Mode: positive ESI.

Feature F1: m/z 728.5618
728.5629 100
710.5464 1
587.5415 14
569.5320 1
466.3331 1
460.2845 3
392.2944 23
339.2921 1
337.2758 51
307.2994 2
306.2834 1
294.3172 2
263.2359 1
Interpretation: A weak lead: PE O-36:3, C41H78NO7P, [M+H]+. Estimated probability 0.52. Eluted at 445 s.
Peak formulas, by exact mass: m/z 728.5629 C41H79NO7P+ (precursor); m/z 587.5415 C39H71O3+ (C2H8NO4P lost); m/z 460.2845 C23H43NO6P+; m/z 337.2758 C21H37O3+

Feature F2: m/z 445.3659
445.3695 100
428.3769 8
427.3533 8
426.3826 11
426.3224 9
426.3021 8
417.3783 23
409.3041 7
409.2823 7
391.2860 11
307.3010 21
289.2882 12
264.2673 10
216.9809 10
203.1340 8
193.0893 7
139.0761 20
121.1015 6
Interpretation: Best ion formula, uncertain: C29H49O3+. A better scan would help confirm this. Eluted at 471 s.

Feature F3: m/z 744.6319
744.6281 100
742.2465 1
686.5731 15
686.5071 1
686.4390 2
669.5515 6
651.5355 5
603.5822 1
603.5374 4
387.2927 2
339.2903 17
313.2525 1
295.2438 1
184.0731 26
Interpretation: Best ion formula, uncertain: C43H87NO6P+. A better scan would help confirm this. Estimated probability 0.65. Eluted at 476 s.
Peak formulas, by exact mass: m/z 744.6281 C43H87NO6P+ (precursor); m/z 339.2903 C21H39O3+; m/z 313.2525 C22H33O+; m/z 295.2438 C22H31+; m/z 184.0731 C5H15NO4P+

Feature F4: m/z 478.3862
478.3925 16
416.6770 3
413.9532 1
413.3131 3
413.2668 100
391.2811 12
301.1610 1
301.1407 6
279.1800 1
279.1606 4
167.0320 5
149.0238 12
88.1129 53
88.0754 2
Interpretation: Best ion formula, uncertain: C29H52NO4+. A better scan would help confirm this. Much of the strong signal is not assigned to this ion. Eluted at 460 s.

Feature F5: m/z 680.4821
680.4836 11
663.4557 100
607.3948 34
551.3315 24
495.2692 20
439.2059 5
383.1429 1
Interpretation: Likely Tris(2,4-di-tert-butylphenyl)phosphate, CC(C)(C)c1ccc(OP(=O)(Oc2ccc(C(C)(C)C)cc2C(C)(C)C)Oc2ccc(C(C)(C)C)cc2C(C)(C)C)c(C(C)(C)C)c1 (C42H63O4P, [M+NH4]+). Estimated probability 0.73. Eluted at 461 s.
Peak formulas, by exact mass: m/z 680.4836 C42H67NO4P+ (precursor); m/z 663.4557 C42H64O4P+ (NH3 lost); m/z 607.3948 C38H56O4P+ (C4H11N lost); m/z 551.3315 C34H48O4P+ (C8H19N lost); m/z 495.2692 C30H40O4P+ (C12H27N lost); m/z 439.2059 C26H32O4P+
Possible structures for C42H63O4P [M+NH4]+ (probability): Tris(2,4-di-tert-butylphenyl)phosphate, CC(C)(C)c1ccc(OP(=O)(Oc2ccc(C(C)(C)C)cc2C(C)(C)C)Oc2ccc(C(C)(C)C)cc2C(C)(C)C)c(C(C)(C)C)c1 (73%); tris(3,5-ditert-butylphenyl) phosphate, CC(C)(C)c1cc(OP(=O)(Oc2cc(C(C)(C)C)cc(C(C)(C)C)c2)Oc2cc(C(C)(C)C)cc(C(C)(C)C)c2)cc(C(C)(C)C)c1 (4%); none of these (23%)

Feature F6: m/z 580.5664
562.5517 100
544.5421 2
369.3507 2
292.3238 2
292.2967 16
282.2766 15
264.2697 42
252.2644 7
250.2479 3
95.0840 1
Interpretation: The ion is C37H74NO3+. A better scan would help confirm this. Eluted at 468 s.

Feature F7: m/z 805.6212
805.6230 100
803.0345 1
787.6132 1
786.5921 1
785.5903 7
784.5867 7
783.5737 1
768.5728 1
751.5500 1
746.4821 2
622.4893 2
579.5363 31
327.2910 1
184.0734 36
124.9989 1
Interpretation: Ion C47H86N2O6P+, likely [M+H]+ of C47H85N2O6P; structure open. Eluted at 383 s.

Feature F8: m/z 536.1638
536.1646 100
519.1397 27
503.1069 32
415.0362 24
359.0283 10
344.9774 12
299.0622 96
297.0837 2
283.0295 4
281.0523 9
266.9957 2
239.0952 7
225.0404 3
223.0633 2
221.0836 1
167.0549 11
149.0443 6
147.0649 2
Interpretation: Reads as siloxane background ion. Estimated probability 0.95. Eluted at 417 s.

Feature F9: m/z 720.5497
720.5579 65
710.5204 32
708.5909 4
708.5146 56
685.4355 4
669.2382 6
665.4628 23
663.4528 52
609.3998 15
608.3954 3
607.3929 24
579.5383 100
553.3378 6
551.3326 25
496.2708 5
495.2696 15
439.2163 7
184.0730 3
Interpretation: The ion is C39H79NO8P+. Much of the strong signal is not assigned to this ion. Eluted at 464 s.

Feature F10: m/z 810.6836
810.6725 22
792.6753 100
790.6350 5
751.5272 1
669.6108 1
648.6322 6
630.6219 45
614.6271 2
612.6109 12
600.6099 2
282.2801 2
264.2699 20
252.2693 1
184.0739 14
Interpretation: A weak lead: HexCer 42:2;O2, C48H91NO8, [M+H]+. Estimated probability 0.55. Eluted at 477 s.
Peak formulas, by exact mass: m/z 792.6753 C48H90NO7+ (H2O lost); m/z 648.6322 C42H82NO3+ (C6H10O5 lost); m/z 630.6219 C42H80NO2+ (C6H12O6 lost); m/z 612.6109 C42H78NO+ (C6H14O7 lost); m/z 264.2699 C18H34N+

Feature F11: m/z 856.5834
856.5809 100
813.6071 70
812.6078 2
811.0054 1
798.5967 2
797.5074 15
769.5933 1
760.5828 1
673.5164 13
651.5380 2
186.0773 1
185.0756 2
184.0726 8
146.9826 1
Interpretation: Best ion formula, uncertain: C48H84NNaO8P+. Eluted at 404 s.

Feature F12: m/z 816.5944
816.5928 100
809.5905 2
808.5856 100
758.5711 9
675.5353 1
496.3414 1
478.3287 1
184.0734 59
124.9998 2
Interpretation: Best ion formula, uncertain: C46H84NNaO7P+. Another ion of the same compound would help confirm this. Eluted at 396 s.

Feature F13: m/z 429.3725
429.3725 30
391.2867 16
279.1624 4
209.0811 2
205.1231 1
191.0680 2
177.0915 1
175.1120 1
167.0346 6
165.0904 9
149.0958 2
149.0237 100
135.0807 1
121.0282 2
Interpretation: Best ion formula, uncertain: C29H49O2+. A better scan would help confirm this. Much of the strong signal is not assigned to this ion. Eluted at 483 s.

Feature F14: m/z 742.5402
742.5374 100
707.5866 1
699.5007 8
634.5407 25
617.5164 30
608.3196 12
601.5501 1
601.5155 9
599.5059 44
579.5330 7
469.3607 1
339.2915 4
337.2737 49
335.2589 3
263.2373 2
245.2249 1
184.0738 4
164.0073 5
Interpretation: Best ion formula, uncertain: C39H78NNaO8P+. Estimated probability 0.77. Eluted at 443 s.
Peak formulas, by exact mass: m/z 742.5374 C39H78NNaO8P+ (precursor); m/z 699.5007 C37H73NaO8P+ (C2H5N lost); m/z 601.5155 C37H70NaO4+ (C2H8NO4P lost); m/z 339.2915 C21H39O3+

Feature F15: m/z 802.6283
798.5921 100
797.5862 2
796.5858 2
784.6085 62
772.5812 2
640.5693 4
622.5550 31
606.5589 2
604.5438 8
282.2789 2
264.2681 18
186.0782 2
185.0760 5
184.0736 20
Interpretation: Best ion formula, uncertain: C48H84NO8+. A better scan would help confirm this. Estimated probability 0.83. Eluted at 398 s.
Peak formulas, by exact mass: m/z 784.6085 C48H82NO7+ (H2O lost); m/z 640.5693 C42H74NO3+ (C6H10O5 lost); m/z 622.5550 C42H72NO2+ (C6H12O6 lost); m/z 264.2681 C18H34N+

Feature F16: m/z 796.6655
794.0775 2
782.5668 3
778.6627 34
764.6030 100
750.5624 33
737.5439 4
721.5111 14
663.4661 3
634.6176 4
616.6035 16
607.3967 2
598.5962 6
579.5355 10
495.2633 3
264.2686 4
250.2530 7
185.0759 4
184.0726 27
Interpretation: The ion is C47H90NO8+. A better scan would help confirm this. Eluted at 464 s.

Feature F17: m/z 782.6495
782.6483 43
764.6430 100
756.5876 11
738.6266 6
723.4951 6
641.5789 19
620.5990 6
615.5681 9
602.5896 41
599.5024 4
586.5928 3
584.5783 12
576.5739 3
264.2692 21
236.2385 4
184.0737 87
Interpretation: Mass differences fit H2O to 764.6430, C6H12O6 to 602.5896. Eluted at 449 s.

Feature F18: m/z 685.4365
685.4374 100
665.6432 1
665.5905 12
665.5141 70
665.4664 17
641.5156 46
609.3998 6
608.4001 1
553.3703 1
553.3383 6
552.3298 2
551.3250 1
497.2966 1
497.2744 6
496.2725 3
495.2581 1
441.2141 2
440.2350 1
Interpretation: The ion is C42H63NaO4P+. A better scan would help confirm this. Much of the strong signal is not assigned to this ion. Eluted at 463 s.

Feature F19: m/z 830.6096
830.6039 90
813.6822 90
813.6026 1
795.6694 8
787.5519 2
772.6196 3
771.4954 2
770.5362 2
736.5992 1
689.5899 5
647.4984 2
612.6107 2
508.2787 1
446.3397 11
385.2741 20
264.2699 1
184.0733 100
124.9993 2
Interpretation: Best ion formula, uncertain: C49H85NO7P+. Estimated probability 0.84. Eluted at 469 s.
Peak formulas, by exact mass: m/z 830.6039 C49H85NO7P+ (precursor); m/z 689.5899 C47H77O3+ (C2H8NO4P lost); m/z 184.0733 C5H15NO4P+

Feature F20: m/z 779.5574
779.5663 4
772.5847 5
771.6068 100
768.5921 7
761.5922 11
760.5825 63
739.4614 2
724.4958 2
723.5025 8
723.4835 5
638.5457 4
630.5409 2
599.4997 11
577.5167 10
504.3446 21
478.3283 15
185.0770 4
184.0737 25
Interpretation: Best ion formula, uncertain: C40H80N2O10P+. Much of the strong signal is not assigned to this ion. Eluted at 408 s.

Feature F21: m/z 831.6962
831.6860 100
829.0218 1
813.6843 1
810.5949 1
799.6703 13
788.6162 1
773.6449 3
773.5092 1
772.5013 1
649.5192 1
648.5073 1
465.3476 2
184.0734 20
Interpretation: Best ion formula, uncertain: C47H96N2O7P+. A better scan would help confirm this. Estimated probability 0.68. Eluted at 454 s.
Peak formulas, by exact mass: m/z 799.6703 C46H92N2O6P+ (CH4O lost); m/z 773.6449 C45H90O7P+ (C2H6N2 lost); m/z 649.5192 C36H74O7P+ (C11H22N2 lost); m/z 465.3476 C23H50N2O5P+; m/z 184.0734 C5H15NO4P+

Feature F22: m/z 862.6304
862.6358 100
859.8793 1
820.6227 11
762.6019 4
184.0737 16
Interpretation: Ion C50H89NO8P+, likely [M+H]+ of C50H88NO8P; structure open. Class: Glycerophospholipids. Estimated probability 0.71. Eluted at 437 s.
Peak formulas, by exact mass: m/z 862.6358 C50H89NO8P+ (precursor); m/z 820.6227 C48H87NO7P+ (C2H2O lost); m/z 184.0737 C5H15NO4P+

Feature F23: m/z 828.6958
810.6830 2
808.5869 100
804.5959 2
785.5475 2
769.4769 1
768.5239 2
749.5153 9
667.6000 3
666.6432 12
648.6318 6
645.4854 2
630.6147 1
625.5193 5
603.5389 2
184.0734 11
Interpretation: Best ion formula, uncertain: C48H94NO9+. A better scan would help confirm this. Much of the strong signal is not assigned to this ion. Eluted at 467 s.

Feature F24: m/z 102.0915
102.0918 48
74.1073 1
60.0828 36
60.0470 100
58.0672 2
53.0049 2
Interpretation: Best ion formula, uncertain: C5H12NO+. Eluted at 465 s.

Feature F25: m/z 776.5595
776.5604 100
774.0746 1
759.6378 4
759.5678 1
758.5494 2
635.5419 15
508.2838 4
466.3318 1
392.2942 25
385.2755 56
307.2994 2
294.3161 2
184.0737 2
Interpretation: A weak lead: PE O-40:7, C45H78NO7P, [M+H]+. Estimated probability 0.51. Eluted at 433 s.
Peak formulas, by exact mass: m/z 776.5604 C45H79NO7P+ (precursor); m/z 635.5419 C43H71O3+ (C2H8NO4P lost); m/z 508.2838 C27H43NO6P+; m/z 184.0737 C5H15NO4P+

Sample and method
Source: Mus musculus
Sample metadata: material: plasma; treatment: maternal Mediterranean high-fat diet, no BPA; time: 10 months
Dataset: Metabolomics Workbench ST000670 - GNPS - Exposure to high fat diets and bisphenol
